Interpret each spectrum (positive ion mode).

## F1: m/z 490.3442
361.193, 999 "C21H30O3P+"
417.255, 727 "C25H38O3P+"
473.319, 236 "C29H46O3P+"
362.196, 215
418.260, 103
305.130, 96 "C17H22O3P+"
91.927, 95
249.067, 85 "C13H14O3P+"
474.324, 72
226.769, 69
178.830, 69
484.542, 68
197.834, 62
247.821, 61
402.230, 59
61.966, 47
Interpretation: Tentative composition C29H49NO3P+. This scan alone may not settle the call. Elutes at 6.0 min.
Structure candidates for C29H45O3P [M+NH4]+, most likely first: bis(2,4-ditert-butylphenyl) methyl phosphite, COP(Oc1ccc(C(C)(C)C)cc1C(C)(C)C)Oc1ccc(C(C)(C)C)cc1C(C)(C)C (0.29); CC(C)(C)c1ccc(OP(C)(=O)Oc2ccc(C(C)(C)C)cc2C(C)(C)C)c(C(C)(C)C)c1 (0.08); something else (0.63)

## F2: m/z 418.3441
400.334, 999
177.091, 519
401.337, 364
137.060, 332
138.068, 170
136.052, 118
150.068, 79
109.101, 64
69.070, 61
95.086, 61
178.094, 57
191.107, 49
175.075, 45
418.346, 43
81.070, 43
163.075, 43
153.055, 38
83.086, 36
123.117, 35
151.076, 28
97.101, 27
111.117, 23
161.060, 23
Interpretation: Precursor loses H2O to 400.334. Low-mass fragments fit 109.101 C8H13+, 95.086 C7H11+, 69.070 C5H9+. Elutes at 5.7 min.

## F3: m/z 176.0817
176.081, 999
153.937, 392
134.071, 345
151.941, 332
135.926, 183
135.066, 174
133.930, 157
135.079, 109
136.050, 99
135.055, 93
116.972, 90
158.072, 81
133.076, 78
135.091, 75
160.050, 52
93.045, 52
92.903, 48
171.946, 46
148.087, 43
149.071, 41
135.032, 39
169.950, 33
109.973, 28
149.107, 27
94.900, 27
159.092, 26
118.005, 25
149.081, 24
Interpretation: Tentative composition C9H10N3O+. Elutes at 6.0 min.

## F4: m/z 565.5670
282.278, 999 "C18H36NO+"
310.309, 989 "C20H40NO+"
309.326, 336 "C20H41N2+"
281.295, 307 "C18H37N2+"
299.305, 278 "C18H39N2O+"
327.337, 218 "C20H43N2O+"
311.314, 198
283.282, 190
565.566, 80 "C36H73N2O2+ (precursor)"
300.308, 58
328.340, 50
81.070, 41 "C6H9+"
Interpretation: Likely N-[2-(hexadecanoylamino)ethyl]octadecanamide, CCCCCCCCCCCCCCCCCC(=O)NCCNC(=O)CCCCCCCCCCCCCCC or a close isomer (C36H72N2O2, [M+H]+). Likely class: Fatty Acyls. Elutes at 5.8 min.
Structure candidates for C36H72N2O2 [M+H]+, most likely first: N-[2-(hexadecanoylamino)ethyl]octadecanamide, CCCCCCCCCCCCCCCCCC(=O)NCCNC(=O)CCCCCCCCCCCCCCC (0.73); something else (0.27)

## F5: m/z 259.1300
107.060, 999 "C6H7N2+"
259.131, 898 "C12H15N6O+ (precursor)"
66.034, 134 "C4H4N+"
241.094, 120 "C12H11N5O+•"
67.029, 96 "C3H3N2+"
158.801, 82
173.082, 75 "C9H9N4+"
102.996, 63
84.086, 61
133.949, 60
Interpretation: Tentative composition C12H15N6O+. Elutes at 5.9 min.

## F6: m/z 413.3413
151.075, 999 "C9H11O2+"
191.107, 306 "C12H15O2+"
413.341, 186 "C28H45O2+ (precursor)"
165.091, 161 "C10H13O2+"
205.122, 149 "C13H17O2+"
177.091, 147 "C11H13O2+"
152.079, 106
69.070, 104 "C5H9+"
189.091, 63 "C12H13O2+"
150.068, 63
95.085, 62 "C7H11+"
81.070, 58 "C6H9+"
83.086, 56 "C6H11+"
57.070, 29
111.117, 28
123.117, 26
219.138, 25
109.101, 25
97.101, 25
206.125, 22
203.106, 21
Interpretation: [M+H]+ of C28H44O2; a weak lead is CC(C)=CCCC(C)CCCC(C)=CCCC1(C)CCc2cc(O)c(C)c(C)c2O1 or something close to it. Elutes at 5.8 min.
Structure candidates for C28H44O2 [M+H]+, most likely first: CC(C)=CCCC(C)CCCC(C)=CCCC1(C)CCc2cc(O)c(C)c(C)c2O1 (0.31); CC(=CCCC1(C)CCc2c(C)c(O)cc(C)c2O1)CCC=C(C)CCCC(C)C (0.18); C=CC(C(C)CCC=C(C)CCCC(C)C)C1(C)CCc2c(C)c(O)cc(C)c2O1 (0.04); something else (0.47)

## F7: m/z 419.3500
153.055, 999 "C8H9O3+"
419.350, 235 "C27H47O3+ (precursor)"
154.057, 68
115.075, 63 "C6H11O2+"
89.060, 40
141.055, 34
124.148, 31
136.166, 28
372.268, 27
Interpretation: Likely formula C27H46O3 ([M+H]+, ion C27H47O3+). Elutes at 5.9 min.
Structure candidates for C27H46O3 [M+H]+, most likely first: CCCCCCCCCCCCCCCCCCCCC1=CC(=O)C=C(OC)C1=O (in silico) (0.08); COc1c(O)cc(O)cc1CCC(C)CCCC(C)CCCC(C)CCC=C(C)C (0.04); something else (0.88)

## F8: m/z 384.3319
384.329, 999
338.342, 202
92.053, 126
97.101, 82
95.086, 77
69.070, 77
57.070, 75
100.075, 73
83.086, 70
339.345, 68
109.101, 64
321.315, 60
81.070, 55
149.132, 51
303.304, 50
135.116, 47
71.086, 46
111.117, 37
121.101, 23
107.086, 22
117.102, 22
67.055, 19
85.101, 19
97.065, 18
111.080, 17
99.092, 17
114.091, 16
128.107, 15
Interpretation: Low-mass fragments fit 149.132 C11H17+, 135.116 C10H15+, 121.101 C9H13+, 117.102 C5H13N2O+, 111.117 C8H15+, 109.101 C8H13+, 107.086 C8H11+, 99.092 C5H11N2+, 97.101 C7H13+, 95.086 C7H11+, 85.101 C6H13+, 83.086 C6H11+, 81.070 C6H9+, 71.086 C5H11+, 69.070 C5H9+, 67.055 C5H7+, 57.070 C4H9+. Elutes at 5.8 min.

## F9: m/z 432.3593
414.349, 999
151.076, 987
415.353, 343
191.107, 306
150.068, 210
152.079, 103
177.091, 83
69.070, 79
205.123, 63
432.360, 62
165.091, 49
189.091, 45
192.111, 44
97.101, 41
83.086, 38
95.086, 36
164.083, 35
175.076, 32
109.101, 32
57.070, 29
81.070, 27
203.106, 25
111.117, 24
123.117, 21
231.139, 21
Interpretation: Precursor loses H2O to 414.349. Low-mass fragments fit 69.070 C5H9+. Elutes at 5.8 min.

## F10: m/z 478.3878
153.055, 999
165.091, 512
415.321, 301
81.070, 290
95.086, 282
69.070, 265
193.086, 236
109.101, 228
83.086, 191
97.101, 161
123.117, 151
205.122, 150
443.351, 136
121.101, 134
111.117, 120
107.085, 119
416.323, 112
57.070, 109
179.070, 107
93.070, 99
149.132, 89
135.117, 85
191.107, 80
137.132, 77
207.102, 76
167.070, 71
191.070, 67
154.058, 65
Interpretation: Precursor loses H2O + NH3 to 443.351. Low-mass fragments fit 153.055 C8H9O3+, 149.132 C11H17+, 137.132 C10H17+, 135.117 C10H15+, 123.117 C9H15+, 121.101 C9H13+, 111.117 C8H15+, 109.101 C8H13+, 107.085 C8H11+, 97.101 C7H13+, 95.086 C7H11+, 93.070 C7H9+, 83.086 C6H11+, 81.070 C6H9+, 69.070 C5H9+, 57.070 C4H9+. Elutes at 5.7 min.

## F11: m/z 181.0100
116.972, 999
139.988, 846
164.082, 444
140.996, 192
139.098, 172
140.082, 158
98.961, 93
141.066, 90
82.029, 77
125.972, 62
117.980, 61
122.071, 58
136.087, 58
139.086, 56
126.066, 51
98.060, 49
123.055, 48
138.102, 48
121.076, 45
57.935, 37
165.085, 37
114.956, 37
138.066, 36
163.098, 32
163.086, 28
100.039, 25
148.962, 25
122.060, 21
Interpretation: No confident match or formula. Elutes at 5.9 min.

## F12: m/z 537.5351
282.278, 999 "C18H36NO+"
281.295, 299 "C18H37N2+"
299.305, 218 "C18H39N2O+"
283.282, 193
537.535, 50 "C34H69N2O2+ (precursor)"
300.309, 41
Interpretation: [M+H]+ of C34H68N2O2; a weak lead is N-[2-(hexadecanoylamino)ethyl]hexadecanamide, CCCCCCCCCCCCCCCC(=O)NCCNC(=O)CCCCCCCCCCCCCCC or something close to it. Elutes at 5.9 min.
Structure candidates for C34H68N2O2 [M+H]+, most likely first: N-[2-(hexadecanoylamino)ethyl]hexadecanamide, CCCCCCCCCCCCCCCC(=O)NCCNC(=O)CCCCCCCCCCCCCCC (0.68); something else (0.32)

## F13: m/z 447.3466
447.346, 999 "C28H47O4+ (precursor)"
167.070, 578 "C9H11O3+"
165.091, 201 "C10H13O2+"
428.363, 199
57.070, 197 "C4H9+"
223.097, 169 "C12H15O4+"
195.065, 120 "C10H11O4+"
430.342, 113 "C28H46O3+•"
151.076, 91 "C9H11O2+"
69.070, 87 "C5H9+"
71.086, 84 "C5H11+"
237.111, 76 "C13H17O4+"
191.106, 63 "C12H15O2+"
81.070, 63 "C6H9+"
375.392, 57
416.956, 55
95.085, 53 "C7H11+"
379.168, 51
Interpretation: Tentative composition C28H47O4+. This scan alone may not settle the call. Elutes at 5.8 min.

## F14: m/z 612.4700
73.029, 999 "C3H5O2+"
89.060, 843 "C4H9O2+"
133.086, 451 "C6H13O3+"
71.086, 306 "C5H11+"
85.101, 280 "C6H13+"
283.283, 250
311.314, 230
282.279, 222 "C18H36NO+"
57.070, 206 "C4H9+"
566.568, 104
310.308, 90
177.112, 89 "C8H17O4+"
281.295, 81
87.044, 70 "C4H7O2+"
592.644, 65
197.225, 60
109.102, 57 "C8H13+"
117.091, 56 "C6H13O2+"
Interpretation: Tentative composition C31H66NO10+. This scan alone may not settle the call. Elutes at 5.8 min.

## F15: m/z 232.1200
150.066, 999 "C7H8N3O+"
83.060, 458 "C4H7N2+"
232.120, 444 "C11H14N5O+ (precursor)"
130.025, 271
148.087, 214 "C8H10N3+"
173.030, 199
107.060, 166 "C6H7N2+"
151.070, 68
87.019, 48
190.096, 46
104.045, 42
189.114, 34
147.051, 31
149.071, 31
84.064, 26
82.065, 26
125.071, 25
191.093, 25
190.057, 24
Interpretation: Likely formula C11H13N5O ([M+H]+, ion C11H14N5O+). Elutes at 5.9 min.

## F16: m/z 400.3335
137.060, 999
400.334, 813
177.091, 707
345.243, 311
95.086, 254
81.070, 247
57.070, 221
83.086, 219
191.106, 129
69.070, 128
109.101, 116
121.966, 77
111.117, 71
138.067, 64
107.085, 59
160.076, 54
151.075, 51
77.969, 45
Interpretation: Low-mass fragments fit 111.117 C8H15+, 109.101 C8H13+, 107.085 C8H11+, 95.086 C7H11+, 83.086 C6H11+, 81.070 C6H9+, 69.070 C5H9+, 57.070 C4H9+. Elutes at 5.7 min.

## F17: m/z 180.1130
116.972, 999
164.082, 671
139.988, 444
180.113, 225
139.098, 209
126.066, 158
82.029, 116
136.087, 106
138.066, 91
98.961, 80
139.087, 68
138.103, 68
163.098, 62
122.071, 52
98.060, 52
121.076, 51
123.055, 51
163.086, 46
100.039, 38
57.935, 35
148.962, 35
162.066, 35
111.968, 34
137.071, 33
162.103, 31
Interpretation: Tentative composition C9H14N3O+. Elutes at 5.9 min.

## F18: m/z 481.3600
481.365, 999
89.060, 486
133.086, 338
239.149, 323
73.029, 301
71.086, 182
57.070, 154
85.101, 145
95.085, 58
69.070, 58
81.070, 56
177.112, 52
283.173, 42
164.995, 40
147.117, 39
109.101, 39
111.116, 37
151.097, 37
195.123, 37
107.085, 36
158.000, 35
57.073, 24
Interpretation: Low-mass fragments fit 147.117 C11H15+, 111.116 C8H15+, 109.101 C8H13+, 107.085 C8H11+, 95.085 C7H11+, 89.060 C4H9O2+, 85.101 C6H13+, 81.070 C6H9+, 73.029 C3H5O2+, 71.086 C5H11+, 69.070 C5H9+, 57.070 C4H9+. Possible markers: 89.060 (polyethylene glycol unit). Elutes at 5.8 min.

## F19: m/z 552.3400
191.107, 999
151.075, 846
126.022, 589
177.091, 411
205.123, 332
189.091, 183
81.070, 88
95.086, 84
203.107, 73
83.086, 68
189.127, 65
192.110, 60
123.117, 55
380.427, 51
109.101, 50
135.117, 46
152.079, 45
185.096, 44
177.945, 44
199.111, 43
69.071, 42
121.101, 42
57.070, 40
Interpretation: Low-mass fragments fit 123.117 C9H15+, 109.101 C8H13+, 95.086 C7H11+, 83.086 C6H11+, 81.070 C6H9+. Elutes at 5.8 min.

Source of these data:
Species: Mus musculus
MS platform: Q Exactive
Study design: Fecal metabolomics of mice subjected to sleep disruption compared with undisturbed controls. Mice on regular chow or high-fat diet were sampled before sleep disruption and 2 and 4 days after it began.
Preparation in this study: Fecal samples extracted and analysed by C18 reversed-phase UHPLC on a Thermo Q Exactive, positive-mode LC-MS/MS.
Treatment: control (no sleep disruption)
Medium: high-fat diet
Method: C18 RP UHPLC, Q Exactive, positive mode
Time: before sleep disruption
Material: feces
Latitude and longitude as deposited: 42.06 N, 87.67 W
Strain: C57BL/6N
Study: ONR MouseStudy
Accession: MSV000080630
